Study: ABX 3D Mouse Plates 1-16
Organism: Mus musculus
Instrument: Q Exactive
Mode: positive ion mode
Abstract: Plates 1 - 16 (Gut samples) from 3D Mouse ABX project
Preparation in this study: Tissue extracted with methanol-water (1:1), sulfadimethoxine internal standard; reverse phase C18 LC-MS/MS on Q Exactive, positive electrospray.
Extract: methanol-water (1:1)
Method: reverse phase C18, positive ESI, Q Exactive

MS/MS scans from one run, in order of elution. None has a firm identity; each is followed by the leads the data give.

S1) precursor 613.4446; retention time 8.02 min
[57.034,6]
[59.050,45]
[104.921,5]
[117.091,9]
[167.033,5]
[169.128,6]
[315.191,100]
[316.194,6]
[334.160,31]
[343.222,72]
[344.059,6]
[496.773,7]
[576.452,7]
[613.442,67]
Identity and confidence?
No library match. No confident formula. Small ions: 59.050 C3H7O+, 57.034 C3H5O+.

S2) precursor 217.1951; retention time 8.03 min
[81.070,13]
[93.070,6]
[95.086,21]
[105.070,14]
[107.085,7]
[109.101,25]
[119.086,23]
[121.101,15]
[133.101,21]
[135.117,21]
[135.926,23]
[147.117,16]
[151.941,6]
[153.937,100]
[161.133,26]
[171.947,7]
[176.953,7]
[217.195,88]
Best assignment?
Ion formula C16H25+; adduct and structure open.
Annotated peaks: 81.070 C6H9+; 93.070 C7H9+; 95.086 C7H11+; 105.070 C8H9+; 107.085 C8H11+; 109.101 C8H13+; 119.086 C9H11+ loss of C7H14; 121.101 C9H13+ loss of C7H12; 133.101 C10H13+ loss of C6H12; 135.117 C10H15+ loss of C6H10; 147.117 C11H15+ loss of C5H10; 161.133 C12H17+ loss of C4H8; 217.195 precursor

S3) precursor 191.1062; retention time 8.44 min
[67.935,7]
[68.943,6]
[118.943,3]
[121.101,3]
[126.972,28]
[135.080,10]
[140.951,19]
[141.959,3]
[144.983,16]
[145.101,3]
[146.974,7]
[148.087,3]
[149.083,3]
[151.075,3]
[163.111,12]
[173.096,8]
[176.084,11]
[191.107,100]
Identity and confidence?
Ion formula C12H15O2+; adduct and structure open.
